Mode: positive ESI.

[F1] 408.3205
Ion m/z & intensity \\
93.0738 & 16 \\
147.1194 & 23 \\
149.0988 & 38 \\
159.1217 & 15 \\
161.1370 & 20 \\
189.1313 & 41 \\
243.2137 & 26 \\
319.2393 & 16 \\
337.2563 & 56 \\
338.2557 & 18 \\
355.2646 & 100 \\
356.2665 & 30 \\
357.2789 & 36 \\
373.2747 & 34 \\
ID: No confident match or formula. It comes off at 6.2 min.

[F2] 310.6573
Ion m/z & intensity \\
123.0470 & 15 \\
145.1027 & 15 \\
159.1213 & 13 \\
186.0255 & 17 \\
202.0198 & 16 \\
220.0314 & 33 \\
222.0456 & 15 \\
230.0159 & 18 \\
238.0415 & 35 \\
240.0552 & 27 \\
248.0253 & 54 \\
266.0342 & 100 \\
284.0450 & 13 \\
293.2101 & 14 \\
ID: Not annotated. It comes off at 6.3 min.

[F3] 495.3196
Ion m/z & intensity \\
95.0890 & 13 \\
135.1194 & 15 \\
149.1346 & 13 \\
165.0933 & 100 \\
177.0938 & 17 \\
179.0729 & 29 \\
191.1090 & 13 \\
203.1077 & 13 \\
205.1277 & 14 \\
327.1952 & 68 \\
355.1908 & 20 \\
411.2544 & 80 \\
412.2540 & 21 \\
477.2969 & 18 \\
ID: Fragments with one fitting formula: 149.1346 C11H17+. It comes off at 6.4 min.

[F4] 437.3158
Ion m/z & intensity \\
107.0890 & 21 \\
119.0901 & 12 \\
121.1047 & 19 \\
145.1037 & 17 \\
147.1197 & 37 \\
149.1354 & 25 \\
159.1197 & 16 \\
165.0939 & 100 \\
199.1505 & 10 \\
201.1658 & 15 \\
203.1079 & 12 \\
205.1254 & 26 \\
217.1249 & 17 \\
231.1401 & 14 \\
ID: Unassigned. It comes off at 6.5 min.

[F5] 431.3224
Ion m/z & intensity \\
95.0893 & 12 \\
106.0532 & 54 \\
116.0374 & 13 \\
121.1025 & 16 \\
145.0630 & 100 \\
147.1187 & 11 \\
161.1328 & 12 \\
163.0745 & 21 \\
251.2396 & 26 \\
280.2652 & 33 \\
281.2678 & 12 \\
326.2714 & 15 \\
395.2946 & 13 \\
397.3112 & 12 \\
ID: Fragments with one fitting formula: 147.1187 C11H15+, 121.1025 C9H13+. It comes off at 6.7 min.

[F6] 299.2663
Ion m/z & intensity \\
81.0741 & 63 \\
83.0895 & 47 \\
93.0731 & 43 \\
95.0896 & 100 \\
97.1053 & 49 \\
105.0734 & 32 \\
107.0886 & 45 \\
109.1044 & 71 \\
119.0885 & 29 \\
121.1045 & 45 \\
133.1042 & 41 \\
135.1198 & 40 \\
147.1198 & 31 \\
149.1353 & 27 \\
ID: Unknown. It comes off at 6.8 min.

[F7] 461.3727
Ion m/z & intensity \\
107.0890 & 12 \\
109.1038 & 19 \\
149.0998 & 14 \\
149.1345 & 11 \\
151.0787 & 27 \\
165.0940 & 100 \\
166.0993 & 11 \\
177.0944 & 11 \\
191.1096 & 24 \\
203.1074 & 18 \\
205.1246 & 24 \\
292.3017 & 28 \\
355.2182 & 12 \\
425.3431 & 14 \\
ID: Fragments with one fitting formula: 149.1345 C11H17+. It comes off at 6.9 min.

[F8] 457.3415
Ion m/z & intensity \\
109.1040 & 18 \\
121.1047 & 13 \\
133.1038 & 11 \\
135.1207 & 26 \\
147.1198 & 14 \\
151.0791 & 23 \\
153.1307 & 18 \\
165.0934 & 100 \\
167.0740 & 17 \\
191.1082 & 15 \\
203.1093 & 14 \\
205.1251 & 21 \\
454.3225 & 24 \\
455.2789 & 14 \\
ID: No confident match or formula. It comes off at 7.0 min.

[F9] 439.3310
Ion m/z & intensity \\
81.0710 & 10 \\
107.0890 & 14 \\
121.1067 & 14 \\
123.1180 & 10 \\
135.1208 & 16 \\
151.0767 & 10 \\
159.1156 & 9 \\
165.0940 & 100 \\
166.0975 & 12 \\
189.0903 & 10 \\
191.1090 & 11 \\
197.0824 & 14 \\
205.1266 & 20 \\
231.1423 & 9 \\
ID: Fragments with one fitting formula: 123.1180 C9H15+, 81.0710 C6H9+. It comes off at 7.0 min.

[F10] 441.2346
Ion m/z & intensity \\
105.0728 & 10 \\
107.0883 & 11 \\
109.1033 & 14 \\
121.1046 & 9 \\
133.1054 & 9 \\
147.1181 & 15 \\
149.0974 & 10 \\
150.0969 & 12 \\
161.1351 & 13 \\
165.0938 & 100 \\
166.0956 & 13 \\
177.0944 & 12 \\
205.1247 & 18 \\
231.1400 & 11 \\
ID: Fragments with one fitting formula: 147.1181 C11H15+, 109.1033 C8H13+. It comes off at 7.0 min.

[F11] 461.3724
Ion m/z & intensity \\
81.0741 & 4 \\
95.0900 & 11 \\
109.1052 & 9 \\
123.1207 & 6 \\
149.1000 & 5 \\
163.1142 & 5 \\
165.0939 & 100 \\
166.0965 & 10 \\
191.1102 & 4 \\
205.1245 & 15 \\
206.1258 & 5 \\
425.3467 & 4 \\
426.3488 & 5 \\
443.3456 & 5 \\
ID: Ion formula probably C28H49N2O3+. Much of the strong signal is not assigned to this ion. It comes off at 7.5 min.

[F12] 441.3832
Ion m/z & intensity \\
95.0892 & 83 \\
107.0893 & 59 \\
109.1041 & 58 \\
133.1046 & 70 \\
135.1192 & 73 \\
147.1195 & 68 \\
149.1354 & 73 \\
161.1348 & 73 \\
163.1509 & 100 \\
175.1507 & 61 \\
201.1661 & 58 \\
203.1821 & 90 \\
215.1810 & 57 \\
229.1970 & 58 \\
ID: Unassigned. It comes off at 7.5 min.

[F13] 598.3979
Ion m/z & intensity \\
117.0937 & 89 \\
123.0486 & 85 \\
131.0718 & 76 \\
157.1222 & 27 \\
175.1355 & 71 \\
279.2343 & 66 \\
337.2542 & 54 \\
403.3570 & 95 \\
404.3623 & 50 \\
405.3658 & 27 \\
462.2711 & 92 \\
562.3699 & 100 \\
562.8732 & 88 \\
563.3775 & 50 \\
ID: Not annotated. It comes off at 7.5 min.

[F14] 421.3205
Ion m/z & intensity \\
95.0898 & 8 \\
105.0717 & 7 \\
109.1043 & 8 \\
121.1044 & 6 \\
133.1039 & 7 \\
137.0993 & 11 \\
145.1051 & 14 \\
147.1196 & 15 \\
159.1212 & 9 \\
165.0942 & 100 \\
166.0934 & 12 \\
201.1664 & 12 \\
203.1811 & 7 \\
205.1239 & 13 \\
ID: Not annotated. It comes off at 7.7 min.

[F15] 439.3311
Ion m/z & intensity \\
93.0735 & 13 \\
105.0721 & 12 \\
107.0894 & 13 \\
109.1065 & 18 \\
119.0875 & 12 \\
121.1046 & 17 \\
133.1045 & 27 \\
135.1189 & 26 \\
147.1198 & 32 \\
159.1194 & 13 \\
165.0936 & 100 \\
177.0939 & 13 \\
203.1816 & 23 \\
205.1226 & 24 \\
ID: Fragments with one fitting formula: 135.1189 C10H15+. It comes off at 7.7 min.

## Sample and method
Sample origin: Mus musculus
Acquired on: impact
Time: day 3 post-infection
Method: LC-MS C18 positive ESI, maXis Impact
Treatment: Trypanosoma cruzi infection (CL+Luc)
Infection phase: post
Latitude and longitude as deposited: 32.84 N, 117.26 W
Material: feces
Extract: 50% methanol
Health: Chagas disease (infected)
